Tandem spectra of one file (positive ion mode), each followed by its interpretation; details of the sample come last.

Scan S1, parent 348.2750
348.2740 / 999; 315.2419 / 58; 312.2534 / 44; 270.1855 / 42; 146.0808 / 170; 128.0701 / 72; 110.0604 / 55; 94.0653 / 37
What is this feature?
Tentative composition C18H38NO5+. Confidence 0.65. Eluted at 424 s.
Fragment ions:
  m/z 348.2740 C18H38NO5+ precursor
  m/z 312.2534 C18H34NO3+ loss of 2 H2O
  m/z 146.0808 C6H12NO3+
  m/z 128.0701 C6H10NO2+
  m/z 110.0604 C6H8NO+
  m/z 94.0653 C6H8N+
Ranked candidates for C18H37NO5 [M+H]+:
  CCCC(O)(CCC)CCCCCN1CC(O)C(O)C(O)C1CO, p=17%
  1-(5-heptoxypentyl)-2-(hydroxymethyl)piperidine-3,4,5-triol, CCCCCCCOCCCCCN1CC(O)C(O)C(O)C1CO, p=4%
  not listed, p=79%

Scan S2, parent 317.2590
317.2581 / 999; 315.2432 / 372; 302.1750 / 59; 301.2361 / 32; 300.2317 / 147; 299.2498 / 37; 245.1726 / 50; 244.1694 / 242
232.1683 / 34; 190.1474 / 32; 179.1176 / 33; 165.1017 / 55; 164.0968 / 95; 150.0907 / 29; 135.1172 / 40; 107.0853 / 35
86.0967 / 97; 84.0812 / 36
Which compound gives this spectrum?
Ion formula C20H33N2O+; adduct and structure open. Confidence 0.96. Eluted at 443 s.
Fragment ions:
  m/z 317.2581 C20H33N2O+ precursor
  m/z 300.2317 C20H30NO+ loss of NH3
  m/z 244.1694 C16H22NO+ loss of C4H11N
  m/z 179.1176 C10H15N2O+
  m/z 165.1017 C9H13N2O+
  m/z 150.0907 C9H12NO+
  m/z 135.1172 C10H15+
  m/z 107.0853 C8H11+
  m/z 86.0967 C5H12N+
  m/z 84.0812 C5H10N+

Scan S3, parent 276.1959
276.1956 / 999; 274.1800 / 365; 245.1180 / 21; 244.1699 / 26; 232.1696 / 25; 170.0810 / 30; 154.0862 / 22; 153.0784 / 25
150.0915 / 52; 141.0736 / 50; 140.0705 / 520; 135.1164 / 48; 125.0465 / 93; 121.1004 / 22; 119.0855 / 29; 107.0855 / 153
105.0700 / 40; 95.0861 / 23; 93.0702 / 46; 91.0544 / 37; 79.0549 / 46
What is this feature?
C17H26NO2+; most likely C17H25NO2 as [M+H]+. No structure assigned. Confidence 0.82. Eluted at 435 s.
Fragment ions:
  m/z 276.1956 C17H26NO2+ precursor
  m/z 244.1699 C16H22NO+ loss of CH4O
  m/z 232.1696 C15H22NO+ loss of C2H4O
  m/z 154.0862 C8H12NO2+
  m/z 150.0915 C9H12NO+
  m/z 140.0705 C7H10NO2+
  m/z 135.1164 C10H15+
  m/z 125.0465 C6H7NO2+•
  m/z 121.1004 C9H13+
  m/z 119.0855 C9H11+
  m/z 107.0855 C8H11+
  m/z 105.0700 C8H9+
  m/z 95.0861 C7H11+
  m/z 93.0702 C7H9+
  m/z 91.0544 C7H7+
  m/z 79.0549 C6H7+

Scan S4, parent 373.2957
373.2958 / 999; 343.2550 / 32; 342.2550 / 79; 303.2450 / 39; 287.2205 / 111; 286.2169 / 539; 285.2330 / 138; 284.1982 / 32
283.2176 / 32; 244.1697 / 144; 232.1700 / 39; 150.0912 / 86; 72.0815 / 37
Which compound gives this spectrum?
Formula candidates: C22H37N4O+ 0.59. The first would be C22H36N4O as [M+H]+. If C22H37N4O+: fragments: 342.2550 C21H32N3O+, 286.2169 C19H28NO+, 285.2330 C19H29N2+, 283.2176 C19H27N2+, 244.1697 C16H22NO+, 232.1700 C15H22NO+, 150.0912 C9H12NO+, 72.0815 C4H10N+. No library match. Eluted at 463 s.

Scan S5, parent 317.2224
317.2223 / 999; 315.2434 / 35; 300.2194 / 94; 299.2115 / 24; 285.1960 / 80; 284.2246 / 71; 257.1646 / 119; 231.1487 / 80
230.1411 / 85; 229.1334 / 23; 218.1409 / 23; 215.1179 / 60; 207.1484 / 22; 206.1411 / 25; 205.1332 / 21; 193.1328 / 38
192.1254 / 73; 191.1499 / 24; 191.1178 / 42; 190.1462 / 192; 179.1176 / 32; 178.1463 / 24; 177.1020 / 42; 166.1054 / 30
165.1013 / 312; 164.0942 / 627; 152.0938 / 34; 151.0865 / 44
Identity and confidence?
Neutral losses: CH4O to 285.1960. Low-mass fragments fit 151.0865 C8H11N2O+. Formula: undetermined. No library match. Eluted at 428 s.

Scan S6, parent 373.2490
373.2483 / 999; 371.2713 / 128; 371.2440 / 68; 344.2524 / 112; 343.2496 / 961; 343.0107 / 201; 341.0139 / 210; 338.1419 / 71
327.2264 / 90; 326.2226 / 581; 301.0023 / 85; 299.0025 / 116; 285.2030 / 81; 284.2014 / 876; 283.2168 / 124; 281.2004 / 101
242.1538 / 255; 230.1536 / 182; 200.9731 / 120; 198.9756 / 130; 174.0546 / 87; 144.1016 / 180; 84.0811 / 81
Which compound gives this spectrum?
Low-mass fragments fit 144.1016 C7H14NO2+, 84.0811 C5H10N+. Formula: undetermined. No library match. Eluted at 443 s.

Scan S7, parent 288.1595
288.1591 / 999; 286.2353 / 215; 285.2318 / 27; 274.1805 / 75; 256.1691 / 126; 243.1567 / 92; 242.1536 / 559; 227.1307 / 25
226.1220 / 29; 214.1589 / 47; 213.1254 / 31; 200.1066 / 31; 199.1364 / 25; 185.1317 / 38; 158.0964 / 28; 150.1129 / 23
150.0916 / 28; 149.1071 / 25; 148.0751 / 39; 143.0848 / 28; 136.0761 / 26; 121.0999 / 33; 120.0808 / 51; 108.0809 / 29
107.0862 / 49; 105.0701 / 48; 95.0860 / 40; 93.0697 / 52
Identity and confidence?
C17H22NO3+; most likely C17H21NO3 as [M+H]+. No structure assigned. Confidence 0.87. Eluted at 437 s.
Fragment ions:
  m/z 288.1591 C17H22NO3+ precursor
  m/z 242.1536 C16H20NO+ loss of CH2O2
  m/z 226.1220 C15H16NO+ loss of C2H6O2
  m/z 214.1589 C15H20N+ loss of C2H2O3
  m/z 200.1066 C13H14NO+ loss of C4H8O2
  m/z 185.1317 C14H17+
  m/z 158.0964 C11H12N+
  m/z 150.1129 C6H16NO3+
  m/z 150.0916 C9H12NO+
  m/z 148.0751 C9H10NO+
  m/z 143.0848 C11H11+
  m/z 136.0761 C8H10NO+
  m/z 120.0808 C8H10N+
  m/z 108.0809 C7H10N+
  m/z 107.0862 C8H11+
  m/z 105.0701 C8H9+
  m/z 95.0860 C7H11+
  m/z 93.0697 C7H9+

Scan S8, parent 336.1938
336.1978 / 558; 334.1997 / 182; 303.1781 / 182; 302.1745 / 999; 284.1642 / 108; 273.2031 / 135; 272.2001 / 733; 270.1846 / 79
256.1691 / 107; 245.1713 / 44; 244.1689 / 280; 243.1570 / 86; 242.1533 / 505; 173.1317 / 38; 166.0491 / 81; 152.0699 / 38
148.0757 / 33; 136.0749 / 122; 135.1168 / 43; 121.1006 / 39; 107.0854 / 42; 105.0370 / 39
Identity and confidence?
Probably not a sample metabolite as such: calcium adduct ion, CaC14H31N3O2Na+. Confidence 0.56. Eluted at 469 s.

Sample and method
Organism or sample type: Verongula (sponge)
Sample metadata: material: frozen sponge tissue; method: C18 reversed phase, positive ESI, Bruker ImpactII Qq-TOF; extract: dichloromethane-methanol (1:1)
Study: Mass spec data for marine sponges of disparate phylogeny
